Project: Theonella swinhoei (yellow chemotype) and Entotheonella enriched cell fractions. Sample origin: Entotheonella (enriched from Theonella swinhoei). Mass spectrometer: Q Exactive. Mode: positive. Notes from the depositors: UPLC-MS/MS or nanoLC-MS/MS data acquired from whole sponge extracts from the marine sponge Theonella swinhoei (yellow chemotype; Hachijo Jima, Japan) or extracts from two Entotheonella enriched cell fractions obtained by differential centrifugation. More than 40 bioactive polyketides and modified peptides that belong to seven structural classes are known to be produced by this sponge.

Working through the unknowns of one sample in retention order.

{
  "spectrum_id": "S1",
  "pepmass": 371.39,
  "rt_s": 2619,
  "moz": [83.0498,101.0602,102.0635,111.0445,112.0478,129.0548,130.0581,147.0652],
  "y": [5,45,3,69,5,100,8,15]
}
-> Small ions: 129.0548 C6H9O3+, 111.0445 C6H7O2+, 101.0602 C5H9O2+, 83.0498 C5H7O+.

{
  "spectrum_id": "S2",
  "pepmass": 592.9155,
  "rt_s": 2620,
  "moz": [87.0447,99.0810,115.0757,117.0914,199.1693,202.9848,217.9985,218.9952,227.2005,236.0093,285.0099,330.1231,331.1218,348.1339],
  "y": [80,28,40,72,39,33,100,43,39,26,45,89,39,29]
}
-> Small ions: 117.0914 C6H13O2+, 115.0757 C6H11O2+, 99.0810 C6H11O+, 87.0447 C4H7O2+.

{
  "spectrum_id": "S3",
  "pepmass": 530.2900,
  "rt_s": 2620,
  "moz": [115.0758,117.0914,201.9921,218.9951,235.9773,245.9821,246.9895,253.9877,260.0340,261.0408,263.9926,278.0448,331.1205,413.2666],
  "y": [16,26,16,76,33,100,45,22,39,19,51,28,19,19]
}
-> Small ions: 117.0914 C6H13O2+, 115.0758 C6H11O2+.

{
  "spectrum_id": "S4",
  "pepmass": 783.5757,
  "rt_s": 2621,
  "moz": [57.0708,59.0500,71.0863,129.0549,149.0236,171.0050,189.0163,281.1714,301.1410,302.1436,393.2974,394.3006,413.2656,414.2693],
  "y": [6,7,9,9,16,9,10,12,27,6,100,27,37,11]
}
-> Small ions: 129.0549 C6H9O3+, 71.0863 C5H11+, 59.0500 C3H7O+.

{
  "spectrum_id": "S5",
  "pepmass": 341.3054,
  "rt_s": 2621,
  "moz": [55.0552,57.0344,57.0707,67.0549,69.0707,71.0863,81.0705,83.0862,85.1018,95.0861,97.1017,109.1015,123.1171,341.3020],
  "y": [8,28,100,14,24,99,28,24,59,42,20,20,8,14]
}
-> Small ions: 123.1171 C9H15+, 109.1015 C8H13+, 97.1017 C7H13+, 95.0861 C7H11+, 85.1018 C6H13+, 83.0862 C6H11+, 81.0705 C6H9+, 71.0863 C5H11+, 69.0707 C5H9+, 67.0549 C5H7+.

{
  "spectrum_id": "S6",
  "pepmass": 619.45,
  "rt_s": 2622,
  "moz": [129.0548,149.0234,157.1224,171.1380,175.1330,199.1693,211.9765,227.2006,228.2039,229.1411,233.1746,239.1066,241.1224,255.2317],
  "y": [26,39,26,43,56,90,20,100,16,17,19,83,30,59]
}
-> Small ions: 129.0548 C6H9O3+.

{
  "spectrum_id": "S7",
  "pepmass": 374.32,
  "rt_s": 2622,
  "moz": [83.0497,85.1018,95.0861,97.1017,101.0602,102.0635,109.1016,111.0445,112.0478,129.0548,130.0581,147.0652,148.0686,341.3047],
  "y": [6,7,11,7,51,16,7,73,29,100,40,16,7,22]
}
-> Small ions: 129.0548 C6H9O3+, 111.0445 C6H7O2+, 109.1016 C8H13+, 101.0602 C5H9O2+, 97.1017 C7H13+, 95.0861 C7H11+, 85.1018 C6H13+, 83.0497 C5H7O+.

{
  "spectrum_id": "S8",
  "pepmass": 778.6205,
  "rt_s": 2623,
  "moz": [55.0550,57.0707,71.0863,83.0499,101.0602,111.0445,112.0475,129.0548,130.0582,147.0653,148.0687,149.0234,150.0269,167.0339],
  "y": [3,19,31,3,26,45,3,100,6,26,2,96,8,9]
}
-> Small ions: 129.0548 C6H9O3+, 111.0445 C6H7O2+, 101.0602 C5H9O2+, 71.0863 C5H11+.

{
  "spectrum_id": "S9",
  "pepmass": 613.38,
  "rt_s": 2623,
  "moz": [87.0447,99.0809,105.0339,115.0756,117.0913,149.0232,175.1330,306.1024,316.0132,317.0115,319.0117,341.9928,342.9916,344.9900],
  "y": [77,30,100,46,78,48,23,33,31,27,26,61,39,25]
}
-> Small ions: 117.0913 C6H13O2+, 115.0756 C6H11O2+, 99.0809 C6H11O+, 87.0447 C4H7O2+.

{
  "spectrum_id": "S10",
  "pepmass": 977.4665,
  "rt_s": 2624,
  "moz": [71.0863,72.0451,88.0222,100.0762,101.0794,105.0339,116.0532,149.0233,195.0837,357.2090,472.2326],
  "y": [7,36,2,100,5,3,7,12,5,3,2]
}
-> Small ions: 100.0762 C5H10NO+, 72.0451 C3H6NO+, 71.0863 C5H11+.

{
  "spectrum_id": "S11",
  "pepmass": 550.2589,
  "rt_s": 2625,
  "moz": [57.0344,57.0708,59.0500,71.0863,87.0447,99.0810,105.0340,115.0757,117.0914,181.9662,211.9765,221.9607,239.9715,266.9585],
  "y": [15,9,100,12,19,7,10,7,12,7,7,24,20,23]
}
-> Small ions: 117.0914 C6H13O2+, 115.0757 C6H11O2+, 99.0810 C6H11O+, 87.0447 C4H7O2+, 71.0863 C5H11+, 59.0500 C3H7O+.

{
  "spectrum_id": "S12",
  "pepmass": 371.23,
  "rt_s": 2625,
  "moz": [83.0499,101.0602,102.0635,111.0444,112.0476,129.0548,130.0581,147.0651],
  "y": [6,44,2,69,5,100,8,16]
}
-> Small ions: 129.0548 C6H9O3+, 111.0444 C6H7O2+, 101.0602 C5H9O2+, 83.0499 C5H7O+.

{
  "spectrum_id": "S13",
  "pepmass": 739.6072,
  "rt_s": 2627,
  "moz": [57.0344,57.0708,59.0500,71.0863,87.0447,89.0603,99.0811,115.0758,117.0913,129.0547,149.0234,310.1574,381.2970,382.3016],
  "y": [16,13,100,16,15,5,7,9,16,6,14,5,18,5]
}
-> Small ions: 117.0913 C6H13O2+, 115.0758 C6H11O2+, 99.0811 C6H11O+, 87.0447 C4H7O2+, 71.0863 C5H11+, 59.0500 C3H7O+.

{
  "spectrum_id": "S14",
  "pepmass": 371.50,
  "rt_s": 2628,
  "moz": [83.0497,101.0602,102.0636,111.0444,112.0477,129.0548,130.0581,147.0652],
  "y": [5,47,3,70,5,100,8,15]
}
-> Small ions: 129.0548 C6H9O3+, 111.0444 C6H7O2+, 101.0602 C5H9O2+, 83.0497 C5H7O+.

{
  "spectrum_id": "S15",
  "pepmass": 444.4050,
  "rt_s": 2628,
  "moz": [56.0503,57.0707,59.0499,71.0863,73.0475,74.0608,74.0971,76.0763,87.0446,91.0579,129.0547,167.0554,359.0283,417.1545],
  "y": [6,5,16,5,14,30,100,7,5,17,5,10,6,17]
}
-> Small ions: 76.0763 C3H10NO+, 74.0971 C4H12N+, 74.0608 C3H8NO+, 59.0499 C3H7O+, 57.0707 C4H9+, 56.0503 C3H6N+.
